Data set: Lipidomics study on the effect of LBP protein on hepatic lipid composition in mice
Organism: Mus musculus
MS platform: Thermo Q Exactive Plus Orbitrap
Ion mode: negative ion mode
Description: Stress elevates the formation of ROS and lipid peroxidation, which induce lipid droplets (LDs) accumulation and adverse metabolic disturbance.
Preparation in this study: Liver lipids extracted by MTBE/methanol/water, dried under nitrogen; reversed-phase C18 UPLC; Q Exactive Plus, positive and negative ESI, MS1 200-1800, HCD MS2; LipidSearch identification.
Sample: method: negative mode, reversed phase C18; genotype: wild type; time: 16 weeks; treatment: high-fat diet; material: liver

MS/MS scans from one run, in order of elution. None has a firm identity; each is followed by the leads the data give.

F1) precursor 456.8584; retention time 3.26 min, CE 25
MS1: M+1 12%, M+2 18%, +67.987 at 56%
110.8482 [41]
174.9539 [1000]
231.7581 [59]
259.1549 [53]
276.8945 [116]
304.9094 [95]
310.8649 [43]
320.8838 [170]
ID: Likely inorganic or metal-containing ion.

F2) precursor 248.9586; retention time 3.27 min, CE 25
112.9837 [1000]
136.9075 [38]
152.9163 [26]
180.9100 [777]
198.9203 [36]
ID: The ion is C10H2O6P-. Possibly formed in the source. Much of the strong signal is not assigned to this ion. The spectrum may be mixed.

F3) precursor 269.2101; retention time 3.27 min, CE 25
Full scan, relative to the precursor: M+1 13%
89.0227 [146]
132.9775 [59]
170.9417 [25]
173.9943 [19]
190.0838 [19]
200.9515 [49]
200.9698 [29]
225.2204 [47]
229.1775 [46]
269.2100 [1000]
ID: Best ion formula, uncertain: C16H29O3-. Possibly formed in the source.

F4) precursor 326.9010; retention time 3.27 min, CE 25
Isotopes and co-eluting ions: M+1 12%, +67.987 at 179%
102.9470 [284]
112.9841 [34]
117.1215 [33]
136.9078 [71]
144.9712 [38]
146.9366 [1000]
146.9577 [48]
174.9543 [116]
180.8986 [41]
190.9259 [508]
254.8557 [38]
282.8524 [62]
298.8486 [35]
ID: Likely inorganic or metal-containing ion.

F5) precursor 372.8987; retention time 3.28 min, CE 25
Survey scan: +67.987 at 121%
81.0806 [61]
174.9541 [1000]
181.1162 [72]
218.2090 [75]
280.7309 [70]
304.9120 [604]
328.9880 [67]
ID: Likely inorganic or metal-containing ion.

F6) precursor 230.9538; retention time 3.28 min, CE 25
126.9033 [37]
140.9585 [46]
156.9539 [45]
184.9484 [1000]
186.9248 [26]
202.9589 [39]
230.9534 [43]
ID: Likely inorganic or metal-containing ion.

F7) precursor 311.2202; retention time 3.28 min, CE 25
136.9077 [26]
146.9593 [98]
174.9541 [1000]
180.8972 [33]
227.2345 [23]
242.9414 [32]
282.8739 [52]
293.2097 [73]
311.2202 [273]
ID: Best ion formula, uncertain: C18H31O4-. Much of the strong signal is not assigned to this ion. The spectrum may be mixed.

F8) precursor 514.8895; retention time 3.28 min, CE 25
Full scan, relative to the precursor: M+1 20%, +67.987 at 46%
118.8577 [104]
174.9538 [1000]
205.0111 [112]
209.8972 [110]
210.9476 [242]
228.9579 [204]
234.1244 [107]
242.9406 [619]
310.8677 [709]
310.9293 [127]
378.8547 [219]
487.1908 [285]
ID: Likely inorganic or metal-containing ion.

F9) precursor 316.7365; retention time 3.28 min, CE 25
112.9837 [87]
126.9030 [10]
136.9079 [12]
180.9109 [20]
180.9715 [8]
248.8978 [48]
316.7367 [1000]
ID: Likely inorganic or metal-containing ion.

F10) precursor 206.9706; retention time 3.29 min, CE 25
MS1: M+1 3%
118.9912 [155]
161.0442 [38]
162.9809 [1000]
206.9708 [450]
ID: Likely inorganic or metal-containing ion. This scan alone may not settle the call.

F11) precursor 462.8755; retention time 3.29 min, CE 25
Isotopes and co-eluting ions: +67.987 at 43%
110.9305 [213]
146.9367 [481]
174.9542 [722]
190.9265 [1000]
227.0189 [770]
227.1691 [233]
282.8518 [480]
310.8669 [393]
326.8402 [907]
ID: Likely inorganic or metal-containing ion.

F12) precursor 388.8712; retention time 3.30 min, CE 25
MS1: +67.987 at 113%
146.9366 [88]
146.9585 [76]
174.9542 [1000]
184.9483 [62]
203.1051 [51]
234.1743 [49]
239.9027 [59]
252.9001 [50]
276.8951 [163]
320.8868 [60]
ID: Likely inorganic or metal-containing ion.

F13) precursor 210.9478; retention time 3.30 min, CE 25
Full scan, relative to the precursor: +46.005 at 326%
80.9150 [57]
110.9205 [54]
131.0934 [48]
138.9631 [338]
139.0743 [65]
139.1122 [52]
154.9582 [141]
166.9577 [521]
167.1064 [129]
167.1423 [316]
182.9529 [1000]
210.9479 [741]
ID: Likely inorganic or metal-containing ion.

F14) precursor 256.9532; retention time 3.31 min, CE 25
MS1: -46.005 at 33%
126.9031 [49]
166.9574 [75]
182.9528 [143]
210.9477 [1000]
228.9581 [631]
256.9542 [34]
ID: Likely inorganic or metal-containing ion.

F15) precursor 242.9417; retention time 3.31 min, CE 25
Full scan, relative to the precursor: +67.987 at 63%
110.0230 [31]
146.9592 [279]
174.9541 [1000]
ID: Likely inorganic or metal-containing ion. This scan alone may not settle the call.

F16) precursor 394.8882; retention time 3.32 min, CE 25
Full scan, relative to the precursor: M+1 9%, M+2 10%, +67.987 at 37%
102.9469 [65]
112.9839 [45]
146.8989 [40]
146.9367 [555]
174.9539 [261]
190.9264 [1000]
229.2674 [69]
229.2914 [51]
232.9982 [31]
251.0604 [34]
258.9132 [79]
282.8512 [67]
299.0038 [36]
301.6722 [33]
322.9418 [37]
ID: Likely inorganic or metal-containing ion.

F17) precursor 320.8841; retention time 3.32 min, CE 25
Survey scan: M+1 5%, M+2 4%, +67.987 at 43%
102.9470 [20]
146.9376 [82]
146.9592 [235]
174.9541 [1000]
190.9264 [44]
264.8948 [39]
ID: Likely inorganic or metal-containing ion.

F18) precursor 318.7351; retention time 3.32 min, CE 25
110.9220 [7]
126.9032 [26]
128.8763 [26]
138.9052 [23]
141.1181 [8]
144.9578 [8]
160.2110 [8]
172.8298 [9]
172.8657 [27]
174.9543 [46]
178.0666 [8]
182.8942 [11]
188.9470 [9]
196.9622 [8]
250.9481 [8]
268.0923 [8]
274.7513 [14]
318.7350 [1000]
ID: Likely inorganic or metal-containing ion. This scan alone may not settle the call.

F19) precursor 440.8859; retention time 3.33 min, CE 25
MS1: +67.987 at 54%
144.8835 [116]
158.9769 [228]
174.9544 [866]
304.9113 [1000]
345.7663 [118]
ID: Likely inorganic or metal-containing ion. This scan alone may not settle the call.

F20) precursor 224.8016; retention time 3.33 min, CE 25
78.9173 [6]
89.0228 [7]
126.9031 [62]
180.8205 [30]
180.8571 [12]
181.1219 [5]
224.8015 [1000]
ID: Likely inorganic or metal-containing ion.

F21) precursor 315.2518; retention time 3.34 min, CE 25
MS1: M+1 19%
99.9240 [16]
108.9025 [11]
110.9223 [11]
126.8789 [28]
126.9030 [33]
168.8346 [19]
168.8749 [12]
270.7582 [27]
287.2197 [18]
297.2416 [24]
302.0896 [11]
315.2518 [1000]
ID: Best ion formula, uncertain: C18H35O4-. This scan alone may not settle the call.

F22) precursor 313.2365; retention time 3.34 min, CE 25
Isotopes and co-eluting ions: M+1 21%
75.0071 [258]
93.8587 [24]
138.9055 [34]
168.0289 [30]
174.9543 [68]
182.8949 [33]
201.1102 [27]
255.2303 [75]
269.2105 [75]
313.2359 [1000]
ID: C18H33O4-; most likely C18H34O4 as [M-H]-. No structure assigned.

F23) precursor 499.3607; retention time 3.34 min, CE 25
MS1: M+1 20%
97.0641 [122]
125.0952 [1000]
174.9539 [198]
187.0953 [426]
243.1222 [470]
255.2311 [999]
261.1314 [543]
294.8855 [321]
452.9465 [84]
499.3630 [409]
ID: The ion is C28H51O7-. Likely class: Glycerolipids.
Peaks: m/z 499.3630 C28H51O7- precursor | m/z 261.1314 C12H21O6- | m/z 255.2311 C16H31O2- | m/z 243.1222 C12H19O5- | m/z 187.0953 C9H15O4-

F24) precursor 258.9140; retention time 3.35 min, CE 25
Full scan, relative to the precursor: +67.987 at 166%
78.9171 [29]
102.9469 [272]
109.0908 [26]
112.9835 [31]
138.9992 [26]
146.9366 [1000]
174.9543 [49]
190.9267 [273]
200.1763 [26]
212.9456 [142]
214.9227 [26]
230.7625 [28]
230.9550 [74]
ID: Likely inorganic or metal-containing ion.

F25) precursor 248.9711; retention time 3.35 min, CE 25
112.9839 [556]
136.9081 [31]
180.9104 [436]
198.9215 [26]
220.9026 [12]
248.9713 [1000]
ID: Likely inorganic or metal-containing ion. This scan alone may not settle the call. The spectrum may be mixed.
